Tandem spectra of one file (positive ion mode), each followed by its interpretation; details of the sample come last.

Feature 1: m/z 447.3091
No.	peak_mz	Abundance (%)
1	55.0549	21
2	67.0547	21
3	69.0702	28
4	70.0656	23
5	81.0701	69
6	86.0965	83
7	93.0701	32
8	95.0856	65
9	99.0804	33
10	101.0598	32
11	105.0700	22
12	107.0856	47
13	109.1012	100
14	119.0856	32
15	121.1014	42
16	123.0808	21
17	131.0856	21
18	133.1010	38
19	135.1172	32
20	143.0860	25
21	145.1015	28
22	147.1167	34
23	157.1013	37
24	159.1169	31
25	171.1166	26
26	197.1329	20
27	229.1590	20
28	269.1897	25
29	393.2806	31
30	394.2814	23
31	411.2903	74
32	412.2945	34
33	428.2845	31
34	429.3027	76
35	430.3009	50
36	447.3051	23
Neutral losses: 2 H2O to 411.2903. Low-mass fragments fit 171.1166 C13H15+, 159.1169 C12H15+, 157.1013 C12H13+, 147.1167 C11H15+, 145.1015 C11H13+, 143.0860 C11H11+, 135.1172 C10H15+, 133.1010 C10H13+, 131.0856 C10H11+, 121.1014 C9H13+, 119.0856 C9H11+, 109.1012 C8H13+, 107.0856 C8H11+, 105.0700 C8H9+, 95.0856 C7H11+, 93.0701 C7H9+, 86.0965 C5H12N+, 81.0701 C6H9+, 70.0656 C4H8N+, 69.0702 C5H9+, 67.0547 C5H7+, 55.0549 C4H7+. Possible markers: 86.0965 (leucine or isoleucine immonium), 70.0656 (proline immonium). Elutes at 3.3 min.

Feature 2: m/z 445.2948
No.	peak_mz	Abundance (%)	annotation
1	69.0703	21	C5H9+
2	81.0701	57	C6H9+
3	91.0578	24
4	93.0699	33	C7H9+
5	95.0855	82	C7H11+
6	99.0804	58	C6H11O+
7	101.0599	35	C5H9O2+
8	105.0699	26	C8H9+
9	107.0856	52	C8H11+
10	109.1012	76	C8H13+
11	113.0961	78	C7H13O+
12	119.0856	35	C9H11+
13	121.1012	36	C9H13+
14	123.0803	25	C8H11O+
15	133.1010	30	C10H13+
16	135.1167	21	C10H15+
17	143.0856	21	C11H11+
18	145.1010	32	C11H13+
19	147.1174	29	C11H15+
20	157.1013	37	C12H13+
21	159.1172	38	C12H15+
22	169.1013	23	C13H13+
23	171.1165	26	C13H15+
24	202.0844	22
25	209.1333	21	C16H17+
26	251.1797	34	C19H23+
27	269.1899	32	C19H25O+
28	329.2476	39	C22H33O2+
29	363.2677	28	C26H35O+
30	381.2793	47	C26H37O2+
31	391.2617	21	C27H35O2+
32	399.2903	26	C26H39O3+
33	409.2711	66
34	410.2739	23
35	427.2790	100
36	428.2810	36
Composition C27H41O5+; not identified further. Elutes at 3.3 min.

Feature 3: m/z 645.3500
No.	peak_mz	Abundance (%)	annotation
1	55.0549	20	C4H7+
2	70.0656	28	C4H8N+
3	83.0858	28	C6H11+
4	86.0966	32	C5H12N+
5	126.0915	44	C7H12NO+
6	164.0705	17	C9H10NO2+
7	166.0864	18	C9H12NO2+
8	180.1023	58	C10H14NO2+
9	182.0817	20	C9H12NO3+
10	196.0969	10	C10H14NO3+
11	202.0847	9
12	289.1540	19	C16H21N2O3+
13	292.1172	44	C15H18NO5+
14	299.1399	38	C17H19N2O3+
15	301.1559	21	C17H21N2O3+
16	303.1704	28	C17H23N2O3+
17	343.1682	10
18	359.1594	57	C19H23N2O5+
19	360.1464	10	C19H22NO6+
20	377.1709	92	C19H25N2O6+
21	378.1717	10
22	393.1669	20	C19H25N2O7+
23	395.1809	79	C19H27N2O7+
24	396.1857	18
25	417.2033	23	C22H29N2O6+
26	466.2336	100	C26H32N3O5+
27	467.2351	30
28	484.2458	30
29	485.2433	21	C30H33N2O4+
30	502.2537	79	C26H36N3O7+
31	503.2461	35	C31H35O6+
32	520.2615	19
33	591.3139	37	C30H45N3O9+•
34	592.3168	19
35	609.3254	18	C33H45N4O7+
36	610.3288	11
Ion formula probably C33H49N4O9+. Another ion of the same compound would help confirm this. Elutes at 3.3 min.

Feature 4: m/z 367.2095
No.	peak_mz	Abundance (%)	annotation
1	59.0497	5	C3H7O+
2	81.0701	6	C6H9+
3	93.0698	6	C7H9+
4	95.0856	9	C7H11+
5	107.0855	6	C8H11+
6	109.1013	8	C8H13+
7	119.0858	5	C9H11+
8	121.0649	7	C8H9O+
9	121.1014	8	C9H13+
10	133.1013	7	C10H13+
11	145.1013	10	C11H13+
12	147.1171	5	C11H15+
13	159.1169	7	C12H15+
14	171.1172	6	C13H15+
15	180.1022	7
16	187.1119	5	C13H15O+
17	199.1483	7	C15H19+
18	227.1792	5	C17H23+
19	251.1795	7	C19H23+
20	267.1737	10	C19H23O+
21	269.1900	15	C19H25O+
22	271.2057	6	C19H27O+
23	285.1842	12	C19H25O2+
24	287.2000	14	C19H27O2+
25	289.2163	8	C19H29O2+
26	295.2025	6
27	303.1951	8	C19H27O3+
28	315.1957	8
29	327.1677	13
30	331.1900	10	C20H27O4+
31	331.2265	12
32	333.2058	8
33	349.2007	10	C20H29O5+
34	349.2375	28
35	350.2408	8
36	367.2091	100	C20H31O6+ precursor
Composition C20H31O6+; not identified further. A better scan would help confirm this. Elutes at 3.3 min.

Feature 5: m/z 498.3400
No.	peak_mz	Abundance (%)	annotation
1	75.0267	18
2	81.0700	14	C6H9+
3	93.0700	15	C7H9+
4	95.0856	26	C7H11+
5	107.0855	14	C8H11+
6	109.1012	21	C8H13+
7	113.0963	18	C7H13O+
8	119.0855	16	C9H11+
9	121.1012	16	C9H13+
10	123.0802	12	C8H11O+
11	130.0653	11
12	133.1012	13	C10H13+
13	145.1012	16	C11H13+
14	147.1167	12	C11H15+
15	157.1013	18	C12H13+
16	159.1167	21	C12H15+
17	166.0864	81	C9H12NO2+
18	171.1166	12	C13H15+
19	173.1319	10	C13H17+
20	197.1335	15	C15H17+
21	199.1484	13	C15H19+
22	209.1323	11	C16H17+
23	251.1809	15	C19H23+
24	269.1889	12	C19H25O+
25	279.2115	11
26	297.2213	11
27	313.1174	20
28	363.2708	17	C26H35O+
29	381.2768	15	C26H37O2+
30	391.2632	17
31	409.2730	50	C27H37O3+
32	410.2780	12
33	427.2844	100	C27H39O4+
34	428.2876	31
35	445.2947	59	C27H41O5+
36	446.3001	16
Ion formula probably C27H48NO7+. A better scan would help confirm this. Elutes at 3.3 min.

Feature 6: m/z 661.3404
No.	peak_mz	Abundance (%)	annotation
1	55.0548	13	C4H7+
2	70.0655	39	C4H8N+
3	72.0811	32	C4H10N+
4	83.0856	24	C6H11+
5	86.0965	30	C5H12N+
6	88.0757	23	C4H10NO+
7	108.0809	10	C7H10N+
8	126.0912	56	C7H12NO+
9	136.0758	10	C8H10NO+
10	148.0758	12	C9H10NO+
11	162.0919	9	C10H12NO+
12	164.0697	39
13	166.0866	30	C9H12NO2+
14	170.0810	11	C8H12NO3+
15	180.1021	82	C10H14NO2+
16	182.0816	14	C9H12NO3+
17	186.1123	22	C9H16NO3+
18	195.1493	27	C11H19N2O+
19	206.0814	22	C11H12NO3+
20	236.0918	91	C12H14NO4+
21	273.1219	13	C15H17N2O3+
22	280.0808	53	C13H14NO6+
23	289.1547	34	C16H21N2O3+
24	295.1640	29	C15H23N2O4+
25	303.1693	100	C17H23N2O3+
26	304.1737	28
27	308.1130	12	C15H18NO6+
28	327.1684	23
29	333.1443	54	C17H21N2O5+
30	375.1555	25	C19H23N2O6+
31	411.1749	60
32	433.1971	10	C22H29N2O7+
33	458.2282	39	C24H32N3O6+
34	500.2399	28	C26H34N3O7+
35	518.2505	30	C26H36N3O8+
36	536.2598	12	C26H38N3O9+
Ion formula probably C33H49N4O10+. Elutes at 3.3 min.

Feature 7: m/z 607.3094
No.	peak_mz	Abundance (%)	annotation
1	70.0655	3
2	86.0966	10	C5H12N+
3	89.0597	8
4	124.0759	7	C7H10NO+
5	132.0809	5	C9H10N+
6	180.1021	100	C10H14NO2+
7	181.1055	12
8	297.1235	7	C17H17N2O3+
9	301.1542	21	C17H21N2O3+
10	302.1579	7
11	303.1698	41	C17H23N2O3+
12	304.1734	5
13	315.1340	3
14	464.2204	11
Ion formula probably C33H43N4O7+. Elutes at 3.3 min.

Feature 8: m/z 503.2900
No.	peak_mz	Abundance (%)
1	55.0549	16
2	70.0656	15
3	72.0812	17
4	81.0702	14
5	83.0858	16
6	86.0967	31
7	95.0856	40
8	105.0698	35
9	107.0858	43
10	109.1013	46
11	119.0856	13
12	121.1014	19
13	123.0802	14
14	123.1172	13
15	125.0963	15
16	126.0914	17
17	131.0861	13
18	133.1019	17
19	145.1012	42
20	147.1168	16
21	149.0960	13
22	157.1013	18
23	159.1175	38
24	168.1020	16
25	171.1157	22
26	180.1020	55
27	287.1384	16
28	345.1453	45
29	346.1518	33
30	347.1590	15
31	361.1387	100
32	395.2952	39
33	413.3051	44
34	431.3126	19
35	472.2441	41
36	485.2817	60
Neutral losses: H2O to 485.2817. Low-mass fragments fit 159.1175 C12H15+, 157.1013 C12H13+, 147.1168 C11H15+, 145.1012 C11H13+, 133.1019 C10H13+, 131.0861 C10H11+, 123.1172 C9H15+, 121.1014 C9H13+, 119.0856 C9H11+, 109.1013 C8H13+, 107.0858 C8H11+, 105.0698 C8H9+, 95.0856 C7H11+, 86.0967 C5H12N+, 83.0858 C6H11+, 81.0702 C6H9+, 72.0812 C4H10N+, 70.0656 C4H8N+, 55.0549 C4H7+. Possible markers: 86.0967 (leucine or isoleucine immonium). Elutes at 3.4 min.

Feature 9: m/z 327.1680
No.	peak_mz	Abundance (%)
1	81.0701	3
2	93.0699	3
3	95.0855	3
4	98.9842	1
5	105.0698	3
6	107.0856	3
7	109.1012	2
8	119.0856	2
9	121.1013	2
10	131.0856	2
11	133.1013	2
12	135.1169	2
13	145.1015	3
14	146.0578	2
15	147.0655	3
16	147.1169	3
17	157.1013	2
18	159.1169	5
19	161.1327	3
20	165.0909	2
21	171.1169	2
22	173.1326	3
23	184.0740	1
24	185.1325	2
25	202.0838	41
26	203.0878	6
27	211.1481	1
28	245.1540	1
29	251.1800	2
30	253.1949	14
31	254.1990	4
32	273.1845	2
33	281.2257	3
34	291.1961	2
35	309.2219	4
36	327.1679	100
Low-mass fragments fit 173.1326 C13H17+, 161.1327 C12H17+, 159.1169 C12H15+, 157.1013 C12H13+, 147.1169 C11H15+, 145.1015 C11H13+, 133.1013 C10H13+, 131.0856 C10H11+, 121.1013 C9H13+, 119.0856 C9H11+, 107.0856 C8H11+, 105.0698 C8H9+, 95.0855 C7H11+, 93.0699 C7H9+, 81.0701 C6H9+. Elutes at 3.4 min.

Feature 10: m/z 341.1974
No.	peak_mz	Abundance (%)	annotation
1	67.0546	12	C5H7+
2	71.0495	11	C4H7O+
3	74.0603	13
4	79.0545	11	C6H7+
5	81.0701	22	C6H9+
6	83.0856	12	C6H11+
7	91.0544	11	C7H7+
8	93.0700	27	C7H9+
9	95.0856	19	C7H11+
10	97.0648	11	C6H9O+
11	105.0699	15	C8H9+
12	107.0859	18	C8H11+
13	109.0649	12	C7H9O+
14	113.0597	11	C6H9O2+
15	119.0858	17	C9H11+
16	121.1014	19	C9H13+
17	126.0913	14
18	131.0858	18	C10H11+
19	133.1013	13	C10H13+
20	135.0801	10	C9H11O+
21	137.0596	24	C8H9O2+
22	145.1014	16	C11H13+
23	147.1170	10	C11H15+
24	149.0961	14	C10H13O+
25	153.0909	11	C9H13O2+
26	157.1011	11	C12H13+
27	173.0961	11	C12H13O+
28	185.0964	10	C13H13O+
29	269.1531	11	C18H21O2+
30	276.2316	13
31	287.1643	16	C18H23O3+
32	304.2269	24
33	305.1740	12	C18H25O4+
34	322.2374	100
35	323.2410	31
36	324.2494	10
Ion formula probably C18H29O6+. Another ion of the same compound would help confirm this. Elutes at 3.4 min.

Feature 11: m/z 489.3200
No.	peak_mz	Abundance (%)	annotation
1	67.0547	5	C5H7+
2	69.0703	3	C5H9+
3	81.0702	8	C6H9+
4	85.0650	5	C5H9O+
5	93.0702	7	C7H9+
6	95.0858	11	C7H11+
7	102.0552	6
8	105.0701	5	C8H9+
9	107.0856	9	C8H11+
10	109.1013	17	C8H13+
11	119.0858	7	C9H11+
12	121.1015	7	C9H13+
13	123.0805	3	C8H11O+
14	123.1171	5	C9H15+
15	131.0852	4	C10H11+
16	133.1014	4	C10H13+
17	135.1173	6	C10H15+
18	140.0684	8
19	145.1013	6	C11H13+
20	147.1171	7	C11H15+
21	157.1015	3	C12H13+
22	159.1173	7	C12H15+
23	161.1333	3	C12H17+
24	169.1012	4	C13H13+
25	171.1169	3	C13H15+
26	175.1493	4	C13H19+
27	180.1028	8
28	199.1493	3	C15H19+
29	381.3096	3
30	399.3184	8
31	417.3282	8
32	447.2744	5	C24H40NaO6+
33	453.3025	3
34	467.2501	3
35	471.3131	7
36	489.3204	100	C27H46NaO6+ precursor
Likely formula C27H46O6 ([M+Na]+, ion C27H46NaO6+). Elutes at 3.4 min.

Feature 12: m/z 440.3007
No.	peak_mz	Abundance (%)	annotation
1	81.0700	13	C6H9+
2	93.0699	8	C7H9+
3	95.0855	9	C7H11+
4	105.0699	7	C8H9+
5	107.0855	7	C8H11+
6	119.0855	12	C9H11+
7	145.1013	9	C11H13+
8	157.1012	8	C12H13+
9	159.1170	11	C12H15+
10	185.1324	7	C14H17+
11	197.1324	6	C15H17+
12	199.1481	9	C15H19+
13	209.1326	32	C16H17+
14	223.1484	11	C17H19+
15	227.1432	17	C16H19O+
16	243.1379	9
17	245.1535	12
18	285.1843	13
19	305.2249	7	C23H29+
20	315.2103	20
21	323.2361	11	C23H31O+
22	327.2317	7	C22H31O2+
23	333.2211	53
24	334.2246	16
25	351.2320	100	C24H31O2+
26	352.2354	26
27	369.2427	58	C24H33O3+
28	370.2463	17
29	387.2532	70	C24H35O4+
30	388.2567	20
31	400.2374	7
32	405.2639	42	C24H37O5+
33	406.2669	13
34	409.2422	19
35	418.2476	18
36	418.7498	7
Likely formula C24H38O6 ([M+NH4]+, ion C24H42NO6+). Likely class: Steroids and steroid derivatives. Elutes at 3.4 min.
Possible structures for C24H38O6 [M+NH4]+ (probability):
CC(CCC(=O)O)C1CCC2C3C(=O)C(O)C4CC(O)CCC4(C)C3CC(O)C12C (0.15)
CC(CCC(=O)O)C1CCC2C3C(O)CC4CC(O)CCC4(C)C3C(=O)C(O)C12C (0.11)
CC(CCC(=O)O)C1CCC2C3C(O)CC4CC(=O)C(O)CC4(C)C3CC(O)C12C (0.05)
other (0.69)

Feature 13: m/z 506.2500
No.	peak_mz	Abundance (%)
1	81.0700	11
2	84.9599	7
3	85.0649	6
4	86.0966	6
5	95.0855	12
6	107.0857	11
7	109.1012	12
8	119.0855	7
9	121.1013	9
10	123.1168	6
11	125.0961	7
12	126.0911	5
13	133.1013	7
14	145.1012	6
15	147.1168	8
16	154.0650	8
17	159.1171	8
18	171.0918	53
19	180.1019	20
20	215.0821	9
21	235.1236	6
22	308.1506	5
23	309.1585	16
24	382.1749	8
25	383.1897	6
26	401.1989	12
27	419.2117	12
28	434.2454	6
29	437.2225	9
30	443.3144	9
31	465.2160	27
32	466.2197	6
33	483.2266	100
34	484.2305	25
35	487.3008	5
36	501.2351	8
Low-mass fragments fit 171.0918 C11H11N2+, 159.1171 C12H15+, 147.1168 C11H15+, 145.1012 C11H13+, 133.1013 C10H13+, 123.1168 C9H15+, 121.1013 C9H13+, 119.0855 C9H11+, 109.1012 C8H13+, 107.0857 C8H11+, 95.0855 C7H11+, 86.0966 C5H12N+, 81.0700 C6H9+. Elutes at 3.4 min.

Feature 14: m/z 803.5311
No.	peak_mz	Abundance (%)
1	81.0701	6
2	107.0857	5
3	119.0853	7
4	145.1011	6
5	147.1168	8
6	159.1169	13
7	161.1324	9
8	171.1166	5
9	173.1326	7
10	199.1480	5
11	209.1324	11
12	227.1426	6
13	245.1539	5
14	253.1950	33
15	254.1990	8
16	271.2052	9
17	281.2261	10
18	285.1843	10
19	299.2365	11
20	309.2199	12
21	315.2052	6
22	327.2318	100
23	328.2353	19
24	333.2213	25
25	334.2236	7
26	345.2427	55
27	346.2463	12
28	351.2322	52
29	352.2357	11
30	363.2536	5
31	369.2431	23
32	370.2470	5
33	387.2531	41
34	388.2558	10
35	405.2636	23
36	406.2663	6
Low-mass fragments fit 173.1326 C13H17+, 161.1324 C12H17+, 159.1169 C12H15+, 147.1168 C11H15+, 145.1011 C11H13+, 119.0853 C9H11+, 107.0857 C8H11+, 81.0701 C6H9+. Elutes at 3.5 min.

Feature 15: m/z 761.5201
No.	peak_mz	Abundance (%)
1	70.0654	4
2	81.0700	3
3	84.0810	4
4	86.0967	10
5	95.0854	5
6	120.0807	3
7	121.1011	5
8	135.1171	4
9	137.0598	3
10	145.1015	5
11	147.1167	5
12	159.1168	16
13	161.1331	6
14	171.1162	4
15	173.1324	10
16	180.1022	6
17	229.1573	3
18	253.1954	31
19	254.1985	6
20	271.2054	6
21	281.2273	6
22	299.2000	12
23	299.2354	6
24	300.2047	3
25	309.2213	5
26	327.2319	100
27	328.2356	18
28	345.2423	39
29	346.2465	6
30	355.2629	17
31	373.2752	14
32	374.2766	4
Low-mass fragments fit 173.1324 C13H17+, 161.1331 C12H17+, 159.1168 C12H15+, 121.1011 C9H13+, 86.0967 C5H12N+. Elutes at 3.5 min.

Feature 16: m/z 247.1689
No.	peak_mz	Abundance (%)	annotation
1	56.9653	15
2	69.0702	8	C5H9+
3	81.0701	18	C6H9+
4	83.0493	7	C5H7O+
5	93.0700	10	C7H9+
6	95.0855	24	C7H11+
7	97.0648	7	C6H9O+
8	105.0702	11	C8H9+
9	107.0858	12	C8H11+
10	109.1012	27	C8H13+
11	119.0856	12	C9H11+
12	121.1012	9	C9H13+
13	123.0440	15	C7H7O2+
14	123.0805	15	C8H11O+
15	123.1167	11	C9H15+
16	124.0871	70
17	131.0855	11	C10H11+
18	133.1014	9	C10H13+
19	145.1009	12	C11H13+
20	147.0807	10	C10H11O+
21	147.1168	13	C11H15+
22	159.0805	9	C11H11O+
23	159.1170	14	C12H15+
24	165.1274	8	C11H17O+
25	171.1176	8	C13H15+
26	173.0962	18	C12H13O+
27	187.1119	9	C13H15O+
28	187.1481	12	C14H19+
29	201.1640	39	C15H21+
30	202.1672	8
31	211.1485	8	C16H19+
32	219.1748	14	C15H23O+
33	229.1423	12
34	229.1613	42
35	230.1646	8
36	247.1692	100	C16H23O2+ precursor
Composition C16H23O2+; not identified further. Elutes at 3.5 min.

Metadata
Organism or sample type: Rattus norvegicus
Acquired on: Q Exactive
Study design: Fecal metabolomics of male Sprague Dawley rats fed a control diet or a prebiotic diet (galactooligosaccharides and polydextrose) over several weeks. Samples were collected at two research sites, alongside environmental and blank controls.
Material: feces
Dataset: ONR RatStudy
Tags: Sleep Deprivation
